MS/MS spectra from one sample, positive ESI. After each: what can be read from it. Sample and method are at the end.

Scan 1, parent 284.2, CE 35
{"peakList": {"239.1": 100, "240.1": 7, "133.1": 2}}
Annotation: Best ion formula, uncertain: C12H30NO6+. The call may need more than this one scan. Observed at 26.0 min.

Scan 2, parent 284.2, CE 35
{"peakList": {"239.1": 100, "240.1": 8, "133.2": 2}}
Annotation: Best ion formula, uncertain: C12H30NO6+. The call may need more than this one scan. Observed at 26.1 min.

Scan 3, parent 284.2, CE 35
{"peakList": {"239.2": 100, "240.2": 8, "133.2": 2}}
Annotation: Best ion formula, uncertain: C12H30NO6+. The call may need more than this one scan. Observed at 26.0 min.

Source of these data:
Mass spectrometer: LTQ-FT (Thermo Fisher Scientific)
Run details: blank or medium control
Title: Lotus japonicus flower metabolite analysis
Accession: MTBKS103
